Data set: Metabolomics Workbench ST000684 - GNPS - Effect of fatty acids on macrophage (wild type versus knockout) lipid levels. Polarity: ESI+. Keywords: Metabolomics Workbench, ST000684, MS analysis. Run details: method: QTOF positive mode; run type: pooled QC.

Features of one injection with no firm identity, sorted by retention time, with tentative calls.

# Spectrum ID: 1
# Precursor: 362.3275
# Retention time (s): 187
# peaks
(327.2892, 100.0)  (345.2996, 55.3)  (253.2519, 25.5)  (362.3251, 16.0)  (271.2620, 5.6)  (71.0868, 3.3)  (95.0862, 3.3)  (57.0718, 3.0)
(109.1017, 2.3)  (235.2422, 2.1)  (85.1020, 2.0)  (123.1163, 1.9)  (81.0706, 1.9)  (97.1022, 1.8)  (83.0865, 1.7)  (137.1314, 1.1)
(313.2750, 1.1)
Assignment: Likely the lipid MG 17:0 (C20H40O4, [M+NH4]+). (p = 0.83).
Peak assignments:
m/z 253.2519 C17H33O+
m/z 271.2620 C17H35O2+ loss of C3H9NO2
m/z 327.2892 C20H39O3+ loss of H2O + NH3
m/z 345.2996 C20H41O4+ loss of NH3
m/z 362.3251 precursor

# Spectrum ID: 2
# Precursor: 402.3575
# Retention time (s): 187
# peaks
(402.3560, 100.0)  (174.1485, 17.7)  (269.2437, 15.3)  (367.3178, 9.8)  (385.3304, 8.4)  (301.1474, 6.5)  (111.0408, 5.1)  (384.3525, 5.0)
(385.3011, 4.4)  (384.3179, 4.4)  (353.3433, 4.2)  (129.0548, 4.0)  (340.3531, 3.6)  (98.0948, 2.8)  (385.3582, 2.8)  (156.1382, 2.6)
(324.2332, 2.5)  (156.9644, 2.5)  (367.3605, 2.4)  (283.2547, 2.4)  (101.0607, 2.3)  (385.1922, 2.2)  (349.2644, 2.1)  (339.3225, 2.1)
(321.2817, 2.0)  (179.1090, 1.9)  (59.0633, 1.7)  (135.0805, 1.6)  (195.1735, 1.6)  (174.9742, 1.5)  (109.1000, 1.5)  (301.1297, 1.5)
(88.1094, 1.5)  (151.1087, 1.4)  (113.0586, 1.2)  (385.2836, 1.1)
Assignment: Tentative composition C23H48NO4+.

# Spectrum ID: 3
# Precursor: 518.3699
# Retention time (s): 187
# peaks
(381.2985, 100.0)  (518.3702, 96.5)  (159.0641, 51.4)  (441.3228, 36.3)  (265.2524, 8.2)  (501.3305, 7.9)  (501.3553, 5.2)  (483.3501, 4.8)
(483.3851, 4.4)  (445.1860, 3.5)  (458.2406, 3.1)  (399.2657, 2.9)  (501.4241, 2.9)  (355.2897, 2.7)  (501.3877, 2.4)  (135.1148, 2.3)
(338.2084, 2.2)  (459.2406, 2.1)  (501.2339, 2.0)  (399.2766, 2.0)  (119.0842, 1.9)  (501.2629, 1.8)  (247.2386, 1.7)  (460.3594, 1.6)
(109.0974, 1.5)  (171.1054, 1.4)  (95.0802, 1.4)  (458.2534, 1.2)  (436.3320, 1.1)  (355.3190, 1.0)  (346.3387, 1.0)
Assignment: [M+NH4]+ of C27H48O8; a weak lead is 2,3-diacetyloxypropyl 12-acetyloxyoctadecanoate, CCCCCCC(CCCCCCCCCCC(=O)OCC(COC(C)=O)OC(C)=O)OC(C)=O or something close to it. (p = 0.52).
Structure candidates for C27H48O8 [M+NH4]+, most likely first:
2,3-diacetyloxypropyl 12-acetyloxyoctadecanoate, CCCCCCC(CCCCCCCCCCC(=O)OCC(COC(C)=O)OC(C)=O)OC(C)=O: 0.39
1,3-diacetyloxypropan-2-yl 12-acetyloxyoctadecanoate, CCCCCCC(CCCCCCCCCCC(=O)OC(COC(C)=O)COC(C)=O)OC(C)=O: 0.07
2,3-diacetyloxypropyl 10-acetyloxyoctadecanoate, CCCCCCCCC(CCCCCCCCC(=O)OCC(COC(C)=O)OC(C)=O)OC(C)=O: 0.04
other: 0.50
Peak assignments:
m/z 159.0641 C7H11O4+
m/z 265.2524 C18H33O+
m/z 381.2985 C23H41O4+
m/z 441.3228 C25H45O6+ loss of C2H7NO2
m/z 518.3702 precursor

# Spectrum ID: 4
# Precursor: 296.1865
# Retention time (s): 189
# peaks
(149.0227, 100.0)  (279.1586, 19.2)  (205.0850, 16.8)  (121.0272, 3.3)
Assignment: Likely Dibutyl phthalate, CCCCOC(=O)c1ccccc1C(=O)OCCCC or a close isomer (C16H22O4, [M+NH4]+). Likely class: Benzene and substituted derivatives. (p = 0.90).
Structure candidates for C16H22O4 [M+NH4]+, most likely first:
Dibutyl phthalate, CCCCOC(=O)c1ccccc1C(=O)OCCCC: 0.45
Diisobutyl phthalate, CC(C)COC(=O)c1ccccc1C(=O)OCC(C)C: 0.03
other: 0.52
Peak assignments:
m/z 149.0227 C8H5O3+
m/z 279.1586 C16H23O4+ loss of NH3

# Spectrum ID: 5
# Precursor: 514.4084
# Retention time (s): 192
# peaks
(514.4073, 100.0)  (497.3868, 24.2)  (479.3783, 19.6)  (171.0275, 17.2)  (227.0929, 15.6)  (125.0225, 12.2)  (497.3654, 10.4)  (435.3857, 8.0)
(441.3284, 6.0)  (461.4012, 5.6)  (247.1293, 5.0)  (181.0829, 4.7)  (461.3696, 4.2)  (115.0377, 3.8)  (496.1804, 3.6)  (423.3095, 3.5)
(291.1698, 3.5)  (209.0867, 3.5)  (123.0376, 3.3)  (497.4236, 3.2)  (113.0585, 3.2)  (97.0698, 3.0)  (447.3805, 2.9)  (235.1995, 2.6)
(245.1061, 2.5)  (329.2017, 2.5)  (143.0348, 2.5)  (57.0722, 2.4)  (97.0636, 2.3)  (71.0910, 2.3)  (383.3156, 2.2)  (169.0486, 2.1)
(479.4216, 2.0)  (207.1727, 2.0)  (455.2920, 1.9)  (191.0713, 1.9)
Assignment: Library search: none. Formula: undetermined.

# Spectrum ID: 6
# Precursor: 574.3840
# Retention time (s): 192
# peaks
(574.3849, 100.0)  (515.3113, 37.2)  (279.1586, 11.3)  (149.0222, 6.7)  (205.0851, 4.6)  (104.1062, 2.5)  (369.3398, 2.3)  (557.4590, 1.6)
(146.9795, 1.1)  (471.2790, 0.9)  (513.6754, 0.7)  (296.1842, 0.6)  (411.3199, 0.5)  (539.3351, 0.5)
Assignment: C28H58NNaO7P+; most likely C28H58NO7P as [M+Na]+. No structure assigned. Likely class: Glycerophospholipids. (p = 0.76).
Peak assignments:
m/z 104.1062 C5H14NO+
m/z 149.0222 C8H5O3+
m/z 205.0851 C12H13O3+
m/z 279.1586 C16H23O4+
m/z 515.3113 C25H49NaO7P+ loss of C3H9N
m/z 574.3849 precursor

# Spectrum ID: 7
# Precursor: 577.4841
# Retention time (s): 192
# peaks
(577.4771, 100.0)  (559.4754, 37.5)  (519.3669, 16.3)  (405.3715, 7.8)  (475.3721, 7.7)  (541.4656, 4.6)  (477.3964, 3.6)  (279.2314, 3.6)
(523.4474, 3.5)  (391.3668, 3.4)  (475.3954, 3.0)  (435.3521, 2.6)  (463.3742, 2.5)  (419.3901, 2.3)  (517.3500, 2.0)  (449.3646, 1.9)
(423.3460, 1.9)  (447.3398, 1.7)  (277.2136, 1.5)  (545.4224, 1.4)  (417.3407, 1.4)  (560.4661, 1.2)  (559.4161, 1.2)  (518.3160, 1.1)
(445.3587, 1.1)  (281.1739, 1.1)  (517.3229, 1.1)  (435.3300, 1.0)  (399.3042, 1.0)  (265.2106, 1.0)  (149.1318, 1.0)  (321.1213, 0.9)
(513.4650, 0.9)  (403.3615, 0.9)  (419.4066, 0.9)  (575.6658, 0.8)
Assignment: Tentative composition C36H65O5+. This scan alone may not settle the call.

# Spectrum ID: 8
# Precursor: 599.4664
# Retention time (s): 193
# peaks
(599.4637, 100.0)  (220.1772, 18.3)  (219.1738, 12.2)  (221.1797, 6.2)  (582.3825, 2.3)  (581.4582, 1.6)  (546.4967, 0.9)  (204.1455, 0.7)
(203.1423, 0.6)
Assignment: Tentative composition C36H64NaO5+. Another ion of the same compound would help confirm this.

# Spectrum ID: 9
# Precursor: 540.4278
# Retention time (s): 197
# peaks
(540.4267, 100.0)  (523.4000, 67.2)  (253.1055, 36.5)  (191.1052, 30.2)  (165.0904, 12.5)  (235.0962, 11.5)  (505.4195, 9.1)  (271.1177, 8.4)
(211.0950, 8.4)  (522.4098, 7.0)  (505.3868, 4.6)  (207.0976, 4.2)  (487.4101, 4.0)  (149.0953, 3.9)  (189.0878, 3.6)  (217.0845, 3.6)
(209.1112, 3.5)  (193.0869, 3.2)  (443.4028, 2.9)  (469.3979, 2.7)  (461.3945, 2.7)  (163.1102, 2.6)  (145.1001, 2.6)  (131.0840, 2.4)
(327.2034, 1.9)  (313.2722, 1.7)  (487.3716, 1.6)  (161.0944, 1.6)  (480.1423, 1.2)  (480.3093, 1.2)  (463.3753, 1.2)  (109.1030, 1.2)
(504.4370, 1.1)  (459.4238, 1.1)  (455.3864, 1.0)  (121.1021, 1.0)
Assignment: Tentative composition C31H58NO6+. (p = 0.69).
Peak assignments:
m/z 149.0953 C10H13O+
m/z 165.0904 C10H13O2+
m/z 191.1052 C12H15O2+
m/z 211.0950 C11H15O4+
m/z 217.0845 C13H13O3+
m/z 235.0962 C13H15O4+
m/z 253.1055 C13H17O5+
m/z 271.1177 C13H19O6+
m/z 505.3868 C31H53O5+ loss of H2O + NH3
m/z 523.4000 C31H55O6+ loss of NH3
m/z 540.4267 precursor

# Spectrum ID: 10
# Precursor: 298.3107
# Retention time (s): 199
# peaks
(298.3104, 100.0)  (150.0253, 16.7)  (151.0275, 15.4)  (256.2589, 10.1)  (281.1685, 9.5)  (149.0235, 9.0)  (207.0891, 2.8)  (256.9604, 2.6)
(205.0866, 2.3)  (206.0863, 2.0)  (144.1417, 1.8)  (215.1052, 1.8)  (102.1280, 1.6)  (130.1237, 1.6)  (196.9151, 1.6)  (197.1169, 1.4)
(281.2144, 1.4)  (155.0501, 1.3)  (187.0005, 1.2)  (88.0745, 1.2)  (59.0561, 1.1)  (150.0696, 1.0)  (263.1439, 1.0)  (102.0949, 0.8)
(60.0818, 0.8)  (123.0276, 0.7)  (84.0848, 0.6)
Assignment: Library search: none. Formula: undetermined. Fragments with one fitting formula: 102.1280 C6H16N+, 88.0745 C4H10NO+.

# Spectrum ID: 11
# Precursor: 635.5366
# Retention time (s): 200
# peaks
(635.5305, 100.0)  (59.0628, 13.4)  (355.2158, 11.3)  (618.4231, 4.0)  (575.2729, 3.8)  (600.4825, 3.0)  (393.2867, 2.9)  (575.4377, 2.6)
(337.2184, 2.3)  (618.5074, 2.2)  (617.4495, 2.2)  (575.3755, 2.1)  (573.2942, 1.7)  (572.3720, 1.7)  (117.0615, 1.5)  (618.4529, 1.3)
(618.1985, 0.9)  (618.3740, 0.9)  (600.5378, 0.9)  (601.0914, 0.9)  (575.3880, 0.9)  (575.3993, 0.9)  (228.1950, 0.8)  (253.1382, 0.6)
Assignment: Tentative composition C38H71N2O5+. Another ion of the same compound would help confirm this.

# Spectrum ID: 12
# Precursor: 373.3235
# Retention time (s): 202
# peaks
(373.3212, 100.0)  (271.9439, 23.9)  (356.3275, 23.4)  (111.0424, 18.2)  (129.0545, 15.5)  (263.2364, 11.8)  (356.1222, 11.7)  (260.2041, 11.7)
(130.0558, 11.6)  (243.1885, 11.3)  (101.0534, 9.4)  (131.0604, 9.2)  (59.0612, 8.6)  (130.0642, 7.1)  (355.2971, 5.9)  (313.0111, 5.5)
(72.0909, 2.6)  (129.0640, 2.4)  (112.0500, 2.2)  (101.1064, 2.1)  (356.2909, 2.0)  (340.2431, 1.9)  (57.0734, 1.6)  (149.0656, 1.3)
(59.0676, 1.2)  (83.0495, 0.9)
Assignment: Tentative composition C22H43O4+. What was isolated is the M+2 isotope of that ion.

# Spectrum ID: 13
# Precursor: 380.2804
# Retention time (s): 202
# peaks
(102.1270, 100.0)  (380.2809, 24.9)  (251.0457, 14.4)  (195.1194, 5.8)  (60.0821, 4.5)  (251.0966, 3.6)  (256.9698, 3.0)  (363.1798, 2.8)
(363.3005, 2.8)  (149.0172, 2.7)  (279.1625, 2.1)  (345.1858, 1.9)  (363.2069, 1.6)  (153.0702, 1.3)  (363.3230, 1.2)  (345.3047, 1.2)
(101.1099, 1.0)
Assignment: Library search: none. Candidate ion formulas, none certain: C22H38NO4+ (32% of fragment height). Fragments with one fitting formula: 102.1270 C6H16N+.

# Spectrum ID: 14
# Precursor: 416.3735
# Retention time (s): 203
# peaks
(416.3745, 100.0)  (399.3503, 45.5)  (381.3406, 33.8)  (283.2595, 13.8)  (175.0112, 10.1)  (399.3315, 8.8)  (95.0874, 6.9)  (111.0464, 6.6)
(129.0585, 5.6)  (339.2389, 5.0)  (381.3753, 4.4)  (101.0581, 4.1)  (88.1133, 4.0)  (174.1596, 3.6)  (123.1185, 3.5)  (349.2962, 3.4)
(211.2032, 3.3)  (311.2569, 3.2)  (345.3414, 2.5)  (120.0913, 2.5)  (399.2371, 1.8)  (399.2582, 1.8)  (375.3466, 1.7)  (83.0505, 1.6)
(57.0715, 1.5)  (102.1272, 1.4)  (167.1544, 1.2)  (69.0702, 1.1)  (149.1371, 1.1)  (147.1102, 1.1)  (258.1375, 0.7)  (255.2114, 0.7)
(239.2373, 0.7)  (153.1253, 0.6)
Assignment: Tentative composition C24H50NO4+. This scan alone may not settle the call.

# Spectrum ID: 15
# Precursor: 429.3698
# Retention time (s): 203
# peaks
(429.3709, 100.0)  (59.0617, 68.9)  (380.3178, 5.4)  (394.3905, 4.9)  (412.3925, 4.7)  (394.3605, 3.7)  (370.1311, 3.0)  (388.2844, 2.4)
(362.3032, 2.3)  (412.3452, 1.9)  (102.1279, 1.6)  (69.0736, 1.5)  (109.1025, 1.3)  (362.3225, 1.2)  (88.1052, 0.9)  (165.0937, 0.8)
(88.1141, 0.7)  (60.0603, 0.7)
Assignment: The ion is C24H49N2O4+. Another ion of the same compound would help confirm this.

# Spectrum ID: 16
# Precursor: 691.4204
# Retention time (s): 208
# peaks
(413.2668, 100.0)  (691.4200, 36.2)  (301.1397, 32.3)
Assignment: The ion is C40H60NaO8+. This scan alone may not settle the call. (p = 0.94).
Peak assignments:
m/z 301.1397 C16H22NaO4+
m/z 691.4200 precursor
